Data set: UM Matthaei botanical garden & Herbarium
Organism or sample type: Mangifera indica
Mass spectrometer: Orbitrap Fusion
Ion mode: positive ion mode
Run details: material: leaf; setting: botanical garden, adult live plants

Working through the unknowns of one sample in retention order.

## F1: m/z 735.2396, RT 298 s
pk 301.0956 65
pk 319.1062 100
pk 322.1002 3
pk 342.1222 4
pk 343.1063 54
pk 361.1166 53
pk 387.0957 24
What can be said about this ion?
Ranked ion formulas (unconfirmed): C29H43N4O16S+, score 0.25.

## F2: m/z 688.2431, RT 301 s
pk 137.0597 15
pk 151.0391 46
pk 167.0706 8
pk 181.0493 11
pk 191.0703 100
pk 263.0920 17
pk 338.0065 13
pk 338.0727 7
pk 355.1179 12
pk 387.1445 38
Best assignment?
Tentative composition C34H42NO12S+. Confidence 0.53.
Annotated peaks: 137.0597 = C8H9O2+; 151.0391 = C8H7O3+; 167.0706 = C9H11O3+; 181.0493 = C9H9O4+; 191.0703 = C11H11O3+; 263.0920 = C14H15O5+; 355.1179 = C20H19O6+; 387.1445 = C21H23O7+

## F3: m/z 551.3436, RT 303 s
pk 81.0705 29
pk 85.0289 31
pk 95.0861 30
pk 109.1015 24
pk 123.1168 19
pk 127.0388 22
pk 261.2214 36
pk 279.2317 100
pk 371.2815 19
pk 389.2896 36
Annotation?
Ranked ion formulas (unconfirmed): C27H51O11+, score 0.72; C28H47N4O7+, score 0.09. The first would be C27H50O11 as [M+H]+. Assuming C27H51O11+: peaks explained: 389.2896 C21H41O6+, 279.2317 C18H31O2+, 261.2214 C18H29O+, 127.0388 C6H7O3+, 123.1168 C9H15+, 109.1015 C8H13+, 95.0861 C7H11+, 85.0289 C4H5O2+, 81.0705 C6H9+. Mass differences fit C6H10O5 to 389.2896, C6H12O6 to 371.2815.

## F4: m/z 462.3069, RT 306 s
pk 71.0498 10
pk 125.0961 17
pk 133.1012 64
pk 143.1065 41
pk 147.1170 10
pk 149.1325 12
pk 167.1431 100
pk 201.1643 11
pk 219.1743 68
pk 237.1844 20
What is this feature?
Ion C23H44NO8+, likely [M+NH4]+ of C23H40O8; structure open. Confidence 0.81.
Annotated peaks: 71.0498 = C4H7O+; 125.0961 = C8H13O+; 133.1012 = C10H13+; 143.1065 = C8H15O2+; 147.1170 = C11H15+; 149.1325 = C11H17+; 167.1431 = C11H19O+; 201.1643 = C15H21+; 219.1743 = C15H23O+; 237.1844 = C15H25O2+

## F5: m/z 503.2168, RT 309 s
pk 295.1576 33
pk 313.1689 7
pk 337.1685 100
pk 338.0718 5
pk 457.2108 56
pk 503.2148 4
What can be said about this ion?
Ranked ion formulas (unconfirmed): C21H35N4O8S+, score 0.17. Mass differences fit CH2O2 to 457.2108.

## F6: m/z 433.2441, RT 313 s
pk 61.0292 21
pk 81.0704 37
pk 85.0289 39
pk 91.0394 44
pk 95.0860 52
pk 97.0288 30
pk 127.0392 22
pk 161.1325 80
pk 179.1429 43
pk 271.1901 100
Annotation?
Tentative composition C21H37O9+. Confidence 0.63.
Annotated peaks: 61.0292 = C2H5O2+; 81.0704 = C6H9+; 85.0289 = C4H5O2+; 91.0394 = C3H7O3+; 95.0860 = C7H11+; 97.0288 = C5H5O2+; 127.0392 = C6H7O3+; 161.1325 = C12H17+; 179.1429 = C12H19O+; 271.1901 = C15H27O4+

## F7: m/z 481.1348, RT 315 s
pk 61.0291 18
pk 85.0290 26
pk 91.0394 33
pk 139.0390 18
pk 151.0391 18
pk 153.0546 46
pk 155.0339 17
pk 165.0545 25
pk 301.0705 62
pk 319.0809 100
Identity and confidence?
Ion C22H25O12+, likely [M+H]+ of C22H24O12; structure open. Class: Flavonoids. Confidence 0.82.
Annotated peaks: 61.0291 = C2H5O2+; 85.0290 = C4H5O2+; 91.0394 = C3H7O3+; 139.0390 = C7H7O3+; 151.0391 = C8H7O3+; 153.0546 = C8H9O3+; 155.0339 = C7H7O4+; 165.0545 = C9H9O3+; 301.0705 = C16H13O6+; 319.0809 = C16H15O7+

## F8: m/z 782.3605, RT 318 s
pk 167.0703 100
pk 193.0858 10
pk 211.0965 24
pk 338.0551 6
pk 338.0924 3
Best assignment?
Tentative composition C38H56NO16+. Confidence 0.67.
Annotated peaks: 167.0703 = C9H11O3+; 193.0858 = C11H13O3+; 211.0965 = C11H15O4+; 338.0551 = C7H16NO14+

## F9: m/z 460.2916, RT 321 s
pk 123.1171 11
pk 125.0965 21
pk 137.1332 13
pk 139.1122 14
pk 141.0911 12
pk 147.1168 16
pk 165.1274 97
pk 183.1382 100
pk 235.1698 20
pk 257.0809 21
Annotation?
Tentative composition C23H42NO8+. This ion alone may not settle the call. Confidence 0.62.
Annotated peaks: 123.1171 = C9H15+; 125.0965 = C8H13O+; 137.1332 = C10H17+; 139.1122 = C9H15O+; 141.0911 = C8H13O2+; 147.1168 = C11H15+; 165.1274 = C11H17O+; 183.1382 = C11H19O2+; 235.1698 = C15H23O2+

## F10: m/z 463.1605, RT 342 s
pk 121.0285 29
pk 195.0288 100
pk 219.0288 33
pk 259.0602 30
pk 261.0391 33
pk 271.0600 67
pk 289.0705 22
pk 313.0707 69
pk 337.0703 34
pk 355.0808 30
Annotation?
Ion C23H27O10+, likely [M+H]+ of C23H26O10; structure open. Class: Organooxygen compounds. Confidence 0.77.
Annotated peaks: 121.0285 = C7H5O2+; 195.0288 = C9H7O5+; 219.0288 = C11H7O5+; 259.0602 = C14H11O5+; 261.0391 = C13H9O6+; 271.0600 = C15H11O5+; 289.0705 = C15H13O6+; 313.0707 = C17H13O6+

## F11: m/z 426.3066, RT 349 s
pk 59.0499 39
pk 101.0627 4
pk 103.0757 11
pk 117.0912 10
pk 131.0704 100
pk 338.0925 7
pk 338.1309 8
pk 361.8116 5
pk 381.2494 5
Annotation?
Tentative composition C20H44NO8+. Confidence 0.67.
Annotated peaks: 59.0499 = C3H7O+; 103.0757 = C5H11O2+; 117.0912 = C6H13O2+; 131.0704 = C6H11O3+; 381.2494 = C18H37O8+

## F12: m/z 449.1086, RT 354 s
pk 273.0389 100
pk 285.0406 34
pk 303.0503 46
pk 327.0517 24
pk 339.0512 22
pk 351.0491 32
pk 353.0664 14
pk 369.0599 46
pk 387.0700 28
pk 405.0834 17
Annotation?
Tentative composition C21H21O11+. Class: Benzopyrans. Confidence 0.90.
Annotated peaks: 273.0389 = C14H9O6+; 303.0503 = C15H11O7+; 339.0512 = C18H11O7+; 351.0491 = C19H11O7+; 353.0664 = C19H13O7+; 369.0599 = C19H13O8+; 387.0700 = C19H15O9+

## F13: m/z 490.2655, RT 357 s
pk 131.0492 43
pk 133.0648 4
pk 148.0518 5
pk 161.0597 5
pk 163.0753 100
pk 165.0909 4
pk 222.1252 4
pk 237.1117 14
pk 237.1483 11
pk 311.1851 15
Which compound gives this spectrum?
Tentative composition C23H40NO10+. Confidence 0.68.
Annotated peaks: 131.0492 = C9H7O+; 161.0597 = C10H9O2+; 163.0753 = C10H11O2+; 237.1117 = C13H17O4+; 237.1483 = C14H21O3+; 311.1851 = C17H27O5+

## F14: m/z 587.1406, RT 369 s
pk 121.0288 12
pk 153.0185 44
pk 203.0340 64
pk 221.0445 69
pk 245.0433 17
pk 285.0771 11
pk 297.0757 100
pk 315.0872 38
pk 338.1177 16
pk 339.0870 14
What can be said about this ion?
Tentative composition C28H27O14+. Confidence 0.87.
Annotated peaks: 121.0288 = C7H5O2+; 153.0185 = C7H5O4+; 203.0340 = C11H7O4+; 221.0445 = C11H9O5+; 297.0757 = C17H13O5+; 315.0872 = C17H15O6+; 339.0870 = C19H15O6+

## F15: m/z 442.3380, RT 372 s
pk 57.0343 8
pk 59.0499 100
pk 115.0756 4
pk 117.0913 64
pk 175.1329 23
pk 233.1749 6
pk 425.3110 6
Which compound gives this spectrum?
Likely PPG (7), CC(O)COC(C)COC(C)COC(C)COC(C)COC(C)COC(C)CO (C21H44O8, [M+NH4]+). Class: Organooxygen compounds. Confidence 0.86.
Structure candidates for C21H44O8 [M+NH4]+, most likely first: PPG (7), CC(O)COC(C)COC(C)COC(C)COC(C)COC(C)COC(C)CO, p=0.86; CC(O)COCC(C)OCC(C)OCC(C)OCC(C)OCC(C)OCC(C)O, p=0.03; none of these, p=0.11
Annotated peaks: 57.0343 = C3H5O+; 59.0499 = C3H7O+; 115.0756 = C6H11O2+; 117.0913 = C6H13O2+; 175.1329 = C9H19O3+; 233.1749 = C12H25O4+; 425.3110 = C21H45O8+

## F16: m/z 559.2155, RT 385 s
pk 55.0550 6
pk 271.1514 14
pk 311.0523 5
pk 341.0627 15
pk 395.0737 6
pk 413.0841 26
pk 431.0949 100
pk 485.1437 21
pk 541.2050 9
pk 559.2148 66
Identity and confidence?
Ion C27H36NaO11+, likely [M+Na]+ of C27H36O11; structure open. Confidence 0.86.
Annotated peaks: 55.0550 = C4H7+; 271.1514 = C12H24NaO5+; 311.0523 = C15H12NaO6+; 341.0627 = C16H14NaO7+; 413.0841 = C19H18NaO9+; 431.0949 = C19H20NaO10+; 485.1437 = C23H26NaO10+; 541.2050 = C27H34NaO10+; 559.2148 = C27H36NaO11+ precursor

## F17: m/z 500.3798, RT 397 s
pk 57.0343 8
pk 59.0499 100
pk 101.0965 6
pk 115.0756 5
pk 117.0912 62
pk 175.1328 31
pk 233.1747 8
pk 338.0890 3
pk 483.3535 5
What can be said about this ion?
Likely PPG (8), CC(O)COC(C)COC(C)COC(C)COC(C)COC(C)COC(C)COC(C)CO (C24H50O9, [M+NH4]+). Class: Organooxygen compounds. Confidence 0.72.
Structure candidates for C24H50O9 [M+NH4]+, most likely first: PPG (8), CC(O)COC(C)COC(C)COC(C)COC(C)COC(C)COC(C)COC(C)CO, p=0.72; CC(O)COC(C)COC(C)COC(C)COCC(C)OCC(C)OCC(C)OCC(C)O, p=0.06; none of these, p=0.22
Annotated peaks: 57.0343 = C3H5O+; 59.0499 = C3H7O+; 101.0965 = C6H13O+; 115.0756 = C6H11O2+; 117.0912 = C6H13O2+; 175.1328 = C9H19O3+; 233.1747 = C12H25O4+; 483.3535 = C24H51O9+

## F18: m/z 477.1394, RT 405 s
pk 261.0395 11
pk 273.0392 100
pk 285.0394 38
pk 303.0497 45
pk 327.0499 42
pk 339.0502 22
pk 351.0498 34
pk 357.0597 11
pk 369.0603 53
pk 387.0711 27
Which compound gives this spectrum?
Ion C23H25O11+, likely [M+H]+ of C23H24O11; structure open. Class: Benzopyrans. Confidence 0.78.
Annotated peaks: 261.0395 = C13H9O6+; 273.0392 = C14H9O6+; 285.0394 = C15H9O6+; 303.0497 = C15H11O7+; 327.0499 = C17H11O7+; 357.0597 = C18H13O8+; 387.0711 = C19H15O9+

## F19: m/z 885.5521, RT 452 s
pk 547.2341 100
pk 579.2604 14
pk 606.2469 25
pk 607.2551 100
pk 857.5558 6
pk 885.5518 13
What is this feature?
[M+H]+ of C55H72N4O6; a weak lead is Pheophytin-b, C=Cc1c(C)c2cc3nc(c4c5[nH]c(cc6nc(cc1[nH]2)C(C=O)=C6CC)c(C)c5C(=O)C4C(=O)OC)C(CCC(=O)OCC=C(C)CCCC(C)CCCC(C)CCCC(C)C)C3C or something close to it. Class: Tetrapyrroles and derivatives. Confidence 0.67.
Structure candidates for C55H72N4O6 [M+H]+, most likely first: Pheophytin-b, C=Cc1c(C)c2cc3nc(c4c5[nH]c(cc6nc(cc1[nH]2)C(C=O)=C6CC)c(C)c5C(=O)C4C(=O)OC)C(CCC(=O)OCC=C(C)CCCC(C)CCCC(C)CCCC(C)C)C3C, p=0.67; none of these, p=0.33
Annotated peaks: 547.2341 = C33H31N4O4+; 579.2604 = C34H35N4O5+; 606.2469 = C35H34N4O6+•; 607.2551 = C35H35N4O6+; 857.5558 = C54H73N4O5+; 885.5518 = C55H73N4O6+ precursor

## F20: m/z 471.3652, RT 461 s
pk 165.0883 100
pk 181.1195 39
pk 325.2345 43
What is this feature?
Ranked ion formulas (unconfirmed): C25H52NaO6+, score 0.13.

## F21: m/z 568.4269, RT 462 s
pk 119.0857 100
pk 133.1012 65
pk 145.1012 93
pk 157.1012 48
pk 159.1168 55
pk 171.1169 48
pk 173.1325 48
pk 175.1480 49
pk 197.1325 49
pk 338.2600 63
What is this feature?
Ranked ion formulas (unconfirmed): C38H54N3O+, score 0.36. Fragments with one fitting formula: 173.1325 C13H17+, 171.1169 C13H15+, 159.1168 C12H15+, 157.1012 C12H13+, 145.1012 C11H13+, 133.1012 C10H13+, 119.0857 C9H11+.

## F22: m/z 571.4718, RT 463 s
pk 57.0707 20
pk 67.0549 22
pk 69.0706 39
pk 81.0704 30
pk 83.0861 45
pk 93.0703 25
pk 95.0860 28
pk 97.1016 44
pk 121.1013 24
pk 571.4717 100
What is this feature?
Tentative composition C37H63O4+.
Annotated peaks: 57.0707 = C4H9+; 67.0549 = C5H7+; 69.0706 = C5H9+; 81.0704 = C6H9+; 83.0861 = C6H11+; 93.0703 = C7H9+; 95.0860 = C7H11+; 97.1016 = C7H13+; 121.1013 = C9H13+; 571.4717 = C37H63O4+ precursor

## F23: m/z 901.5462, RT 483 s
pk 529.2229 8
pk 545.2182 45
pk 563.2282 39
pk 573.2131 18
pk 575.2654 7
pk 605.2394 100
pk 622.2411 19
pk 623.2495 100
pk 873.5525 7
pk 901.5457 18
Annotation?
Tentative composition C55H73N4O7+. Confidence 0.64.
Structure candidates for C55H72N4O7 [M+H]+, most likely first: C=Cc1c(C)c2cc3nc(c4c5[nH]c(cc6nc(cc1[nH]2)C(C=O)=C6CC)c(C)c5C(=O)C4(O)C(=O)OC)C(CCC(=O)OCC=C(C)CCCC(C)CCCC(C)CCCC(C)C)C3C, p=0.43; none of these, p=0.57
Annotated peaks: 545.2182 = C33H29N4O4+; 563.2282 = C33H31N4O5+; 573.2131 = C34H29N4O5+; 575.2654 = C35H35N4O4+; 605.2394 = C35H33N4O6+; 622.2411 = C35H34N4O7+•; 623.2495 = C35H35N4O7+; 873.5525 = C54H73N4O6+; 901.5457 = C55H73N4O7+ precursor

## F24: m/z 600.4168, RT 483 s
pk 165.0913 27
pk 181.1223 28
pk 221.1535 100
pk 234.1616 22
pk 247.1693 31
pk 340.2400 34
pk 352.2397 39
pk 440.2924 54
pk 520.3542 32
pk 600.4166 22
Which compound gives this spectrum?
Ranked ion formulas (unconfirmed): C36H59NO4P+, score 0.13. Fragments with one fitting formula: 165.0913 C10H13O2+.

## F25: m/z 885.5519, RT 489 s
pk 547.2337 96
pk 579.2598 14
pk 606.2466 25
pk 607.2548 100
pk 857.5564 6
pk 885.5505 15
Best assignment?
[M+H]+ of C55H72N4O6; a weak lead is Pheophytin-b, C=Cc1c(C)c2cc3nc(c4c5[nH]c(cc6nc(cc1[nH]2)C(C=O)=C6CC)c(C)c5C(=O)C4C(=O)OC)C(CCC(=O)OCC=C(C)CCCC(C)CCCC(C)CCCC(C)C)C3C or something close to it. Class: Tetrapyrroles and derivatives. Confidence 0.67.
Structure candidates for C55H72N4O6 [M+H]+, most likely first: Pheophytin-b, C=Cc1c(C)c2cc3nc(c4c5[nH]c(cc6nc(cc1[nH]2)C(C=O)=C6CC)c(C)c5C(=O)C4C(=O)OC)C(CCC(=O)OCC=C(C)CCCC(C)CCCC(C)CCCC(C)C)C3C, p=0.67; none of these, p=0.33
Annotated peaks: 547.2337 = C33H31N4O4+; 579.2598 = C34H35N4O5+; 606.2466 = C35H34N4O6+•; 607.2548 = C35H35N4O6+; 857.5564 = C54H73N4O5+; 885.5505 = C55H73N4O6+ precursor

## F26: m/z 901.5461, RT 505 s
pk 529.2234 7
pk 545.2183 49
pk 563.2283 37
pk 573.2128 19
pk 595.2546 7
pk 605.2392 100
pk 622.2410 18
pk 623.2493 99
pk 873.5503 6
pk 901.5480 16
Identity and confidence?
Tentative composition C55H73N4O7+. Confidence 0.64.
Structure candidates for C55H72N4O7 [M+H]+, most likely first: C=Cc1c(C)c2cc3nc(c4c5[nH]c(cc6nc(cc1[nH]2)C(C=O)=C6CC)c(C)c5C(=O)C4(O)C(=O)OC)C(CCC(=O)OCC=C(C)CCCC(C)CCCC(C)CCCC(C)C)C3C, p=0.43; none of these, p=0.57
Annotated peaks: 545.2183 = C33H29N4O4+; 563.2283 = C33H31N4O5+; 573.2128 = C34H29N4O5+; 595.2546 = C34H35N4O6+; 605.2392 = C35H33N4O6+; 622.2410 = C35H34N4O7+•; 623.2493 = C35H35N4O7+; 873.5503 = C54H73N4O6+; 901.5480 = C55H73N4O7+ precursor

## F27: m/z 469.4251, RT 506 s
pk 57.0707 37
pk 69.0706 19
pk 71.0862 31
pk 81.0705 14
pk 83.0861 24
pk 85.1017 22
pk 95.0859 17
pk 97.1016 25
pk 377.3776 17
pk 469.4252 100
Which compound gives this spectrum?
Probably MG 26:1, C29H56O4, as [M+H]+. Confidence 0.83.
Annotated peaks: 57.0707 = C4H9+; 69.0706 = C5H9+; 71.0862 = C5H11+; 81.0705 = C6H9+; 83.0861 = C6H11+; 85.1017 = C6H13+; 95.0859 = C7H11+; 97.1016 = C7H13+; 377.3776 = C26H49O+; 469.4252 = C29H57O4+ precursor

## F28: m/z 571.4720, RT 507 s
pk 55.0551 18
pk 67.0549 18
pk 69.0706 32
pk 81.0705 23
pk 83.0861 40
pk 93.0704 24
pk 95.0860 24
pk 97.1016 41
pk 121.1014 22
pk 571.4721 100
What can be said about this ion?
Tentative composition C37H63O4+.
Annotated peaks: 55.0551 = C4H7+; 67.0549 = C5H7+; 69.0706 = C5H9+; 81.0705 = C6H9+; 83.0861 = C6H11+; 93.0704 = C7H9+; 95.0860 = C7H11+; 97.1016 = C7H13+; 121.1014 = C9H13+; 571.4721 = C37H63O4+ precursor
